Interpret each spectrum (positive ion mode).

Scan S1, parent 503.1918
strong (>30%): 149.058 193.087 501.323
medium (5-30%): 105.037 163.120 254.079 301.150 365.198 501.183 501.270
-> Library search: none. No confident formula. RT = 333 s

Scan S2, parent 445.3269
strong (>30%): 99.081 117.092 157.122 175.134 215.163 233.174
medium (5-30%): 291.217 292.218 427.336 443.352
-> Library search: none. No confident formula. RT = 437 s

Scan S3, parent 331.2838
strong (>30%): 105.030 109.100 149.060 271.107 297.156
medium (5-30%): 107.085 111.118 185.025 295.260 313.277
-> Best ion formula, uncertain: C19H39O4+. RT = 348 s

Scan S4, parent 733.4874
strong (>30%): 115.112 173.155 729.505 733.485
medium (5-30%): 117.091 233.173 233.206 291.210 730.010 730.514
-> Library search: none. No confident formula. RT = 566 s

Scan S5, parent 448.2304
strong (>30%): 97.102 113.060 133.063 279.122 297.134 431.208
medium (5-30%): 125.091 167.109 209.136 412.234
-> Best ion formula, uncertain: C24H34NO7+. This ion alone may not settle the call. RT = 296 s.
Peak formulas, by exact mass: m/z 97.102 C7H13+ | m/z 113.060 C6H9O2+ | m/z 167.109 C10H15O2+ | m/z 209.136 C9H21O5+ | m/z 279.122 C15H19O5+ | m/z 297.134 C15H21O6+ | m/z 431.208 C24H31O7+ (loss of NH3)

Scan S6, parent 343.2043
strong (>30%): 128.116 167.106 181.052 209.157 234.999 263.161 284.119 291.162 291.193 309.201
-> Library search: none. No confident formula. RT = 218 s

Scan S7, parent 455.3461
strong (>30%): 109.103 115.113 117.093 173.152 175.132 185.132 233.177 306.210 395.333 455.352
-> Best ion formula, uncertain: C30H47O3+. A better scan would help confirm this. RT = 473 s.
Peak formulas, by exact mass: m/z 109.103 C8H13+ | m/z 115.113 C7H15O+ | m/z 117.093 C6H13O2+ | m/z 173.152 C10H21O2+ | m/z 175.132 C9H19O3+ | m/z 185.132 C14H17+ | m/z 395.333 C28H43O+ (loss of C2H4O2) | m/z 455.352 C30H47O3+ (precursor)
Chance of each structure for C30H46O3 [M+H]+: 0.09 Seocalcitol, C=C1C(=CC=C2CCCC3(C)C2CCC3C(C)C=CC=CC(O)(CC)CC)CC(O)CC1O | 0.04 Ganoderic Acid Y, CC(=CCCC(C)C1CCC2(C)C3=CCC4C(C)(CCC(O)C4(C)C)C3=CCC12C)C(=O)O | 0.87 other

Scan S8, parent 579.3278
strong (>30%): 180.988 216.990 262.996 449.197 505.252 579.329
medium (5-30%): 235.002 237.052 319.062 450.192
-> Best ion formula, uncertain: C28H52O10P+. RT = 446 s.
Peak formulas, by exact mass: m/z 180.988 C4H6O6P+ | m/z 216.990 C7H6O6P+ | m/z 449.197 C20H34O9P+ | m/z 505.252 C24H42O9P+ (loss of C4H10O) | m/z 579.329 C28H52O10P+ (precursor)

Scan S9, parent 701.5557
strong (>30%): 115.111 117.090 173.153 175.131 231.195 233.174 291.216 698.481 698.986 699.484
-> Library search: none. Tentative formulas, best first: C40H77O9+ (score 0.29, explains 70%). RT = 560 s

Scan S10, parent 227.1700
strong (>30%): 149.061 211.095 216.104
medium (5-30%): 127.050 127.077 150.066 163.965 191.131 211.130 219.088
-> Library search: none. No confident formula. RT = 93 s

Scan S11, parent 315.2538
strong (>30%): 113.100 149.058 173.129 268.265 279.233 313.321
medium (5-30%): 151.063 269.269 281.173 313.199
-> Best ion formula, uncertain: C18H35O4+. The call may need more than this one scan. Some main peaks are unassigned, so the spectrum may be mixed. RT = 317 s

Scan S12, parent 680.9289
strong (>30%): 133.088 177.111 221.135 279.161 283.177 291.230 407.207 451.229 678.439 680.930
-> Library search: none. No confident formula. RT = 377 s

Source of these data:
Species named by the depositors: Homo sapiens
Mass spectrometer: maXis
Preparation in this study: Swabs extracted in 50:50 ethanol-water, dried and resuspended with internal standards; UPLC C18 reverse phase, Maxis Impact II QTOF, positive ESI, data-dependent MS/MS.
Material: shirt swab
Method: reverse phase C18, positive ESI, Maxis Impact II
Time: Week 11
Project: Lululemon clothes study
Accession: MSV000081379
